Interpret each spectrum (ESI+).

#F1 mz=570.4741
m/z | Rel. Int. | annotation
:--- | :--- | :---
181.049 | 100 | C9H9O4+
109.064 | 33 | C7H9O+
199.060 | 20 | C9H11O5+
568.580 | 19 | 
135.045 | 15 | C8H7O2+
126.063 | 14 | 
153.055 | 12 | C8H9O3+
124.091 | 10 | 
110.084 | 9 | 
284.290 | 8 | 
Call: Tentative composition C33H64NO6+. (p = 0.59). It comes off at 11.7 min.

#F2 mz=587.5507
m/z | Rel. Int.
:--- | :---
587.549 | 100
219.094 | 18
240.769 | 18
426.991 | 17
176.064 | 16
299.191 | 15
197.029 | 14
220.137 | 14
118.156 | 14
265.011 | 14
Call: Tentative composition C36H72N2NaO2+. This ion alone may not settle the call. Much of the strong signal is not assigned to this ion. It comes off at 11.5 min.

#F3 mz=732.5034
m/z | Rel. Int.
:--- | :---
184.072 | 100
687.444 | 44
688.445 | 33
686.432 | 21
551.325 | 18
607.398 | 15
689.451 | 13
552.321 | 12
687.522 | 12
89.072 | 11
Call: Losses from the precursor: C2H7N to 687.444. Low-mass fragments fit 89.072 C3H9N2O+. It comes off at 13.0 min.

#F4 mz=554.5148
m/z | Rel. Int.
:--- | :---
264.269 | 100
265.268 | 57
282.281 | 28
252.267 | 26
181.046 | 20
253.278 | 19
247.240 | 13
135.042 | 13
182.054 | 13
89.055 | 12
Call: Likely the lipid Cer 34:1;O3 (C34H67NO4, [M+H]+). It comes off at 11.9 min.

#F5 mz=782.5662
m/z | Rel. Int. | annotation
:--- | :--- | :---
184.073 | 100 | 
146.981 | 44 | 
597.485 | 24 | 
599.498 | 23 | 
723.493 | 22 | C41H72O8P+ (loss of C3H9N)
780.553 | 20 | 
600.511 | 18 | 
782.565 | 18 | C44H81NO8P+ precursor
598.493 | 13 | 
721.481 | 13 | 
Call: C44H81NO8P+; most likely C44H80NO8P as [M+H]+. No structure assigned. Class: Glycerophospholipids. (p = 0.82). It comes off at 11.4 min.

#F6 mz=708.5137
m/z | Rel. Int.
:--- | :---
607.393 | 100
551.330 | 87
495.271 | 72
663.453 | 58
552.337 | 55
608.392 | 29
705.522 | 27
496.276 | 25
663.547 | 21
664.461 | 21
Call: Losses from the precursor: C2H7N to 663.453. It comes off at 12.9 min.

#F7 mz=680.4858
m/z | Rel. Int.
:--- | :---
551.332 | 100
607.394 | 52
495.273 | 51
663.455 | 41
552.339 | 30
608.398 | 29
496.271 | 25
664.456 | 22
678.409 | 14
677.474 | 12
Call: Tentative composition C42H67NO4P+. This scan alone may not settle the call. It comes off at 12.9 min.

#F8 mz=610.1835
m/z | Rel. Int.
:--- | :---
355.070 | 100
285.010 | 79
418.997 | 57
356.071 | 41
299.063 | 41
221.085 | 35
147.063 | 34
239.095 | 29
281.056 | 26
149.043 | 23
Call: Reads as siloxane background ion. This scan alone may not settle the call. (p = 0.93). It comes off at 12.5 min.

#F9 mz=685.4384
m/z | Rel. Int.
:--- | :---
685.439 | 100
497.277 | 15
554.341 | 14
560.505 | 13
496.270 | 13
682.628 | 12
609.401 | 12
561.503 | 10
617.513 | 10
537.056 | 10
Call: Composition C42H63NaO4P+; not identified further. This ion alone may not settle the call. It comes off at 12.9 min.

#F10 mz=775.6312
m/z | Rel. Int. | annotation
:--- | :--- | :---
184.074 | 100 | 
265.252 | 14 | C18H33O+
140.067 | 12 | 
185.077 | 11 | 
592.579 | 10 | C42H74N+
327.196 | 8 | 
603.523 | 8 | C34H72N2O4P+
712.729 | 8 | 
311.310 | 8 | 
631.547 | 8 | 
Call: Likely the lipid SM 38:1;O3 (C43H87N2O7P, [M+H]+). (p = 0.74). It comes off at 13.3 min.

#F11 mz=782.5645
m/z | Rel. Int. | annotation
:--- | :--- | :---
184.073 | 100 | 
146.982 | 79 | C2H5NaO4P+
780.554 | 45 | 
782.574 | 42 | 
723.498 | 39 | 
721.481 | 28 | 
502.336 | 21 | 
125.016 | 15 | 
599.514 | 15 | 
109.099 | 15 | 
Call: Tentative composition C42H82NNaO8P+. Class: Glycerophospholipids. (p = 0.57). It comes off at 12.0 min.

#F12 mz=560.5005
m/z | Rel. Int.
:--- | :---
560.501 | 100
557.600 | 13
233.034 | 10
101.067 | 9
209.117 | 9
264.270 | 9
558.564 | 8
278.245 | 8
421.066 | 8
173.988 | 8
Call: Composition C34H67NNaO3+; not identified further. This ion alone may not settle the call. It comes off at 12.5 min.

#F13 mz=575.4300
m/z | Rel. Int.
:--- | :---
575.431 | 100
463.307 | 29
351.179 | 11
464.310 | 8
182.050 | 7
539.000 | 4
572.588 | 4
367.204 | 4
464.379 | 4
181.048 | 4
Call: Tentative composition C33H60NaO6+. This scan alone may not settle the call. It comes off at 11.7 min.

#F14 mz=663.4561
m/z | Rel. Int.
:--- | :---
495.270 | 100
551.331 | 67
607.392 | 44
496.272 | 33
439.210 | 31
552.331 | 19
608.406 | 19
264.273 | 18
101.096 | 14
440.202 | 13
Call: Composition C42H64O4P+; not identified further. It comes off at 12.9 min.

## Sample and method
Organism listed for the study: Homo sapiens
Mass spectrometer: maXis
Preparation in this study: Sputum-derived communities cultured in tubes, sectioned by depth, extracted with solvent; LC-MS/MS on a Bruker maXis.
This injection: material: sputum culture section
Project: 3D WinCF Tubes
Keywords: cystic fibrosis
MassIVE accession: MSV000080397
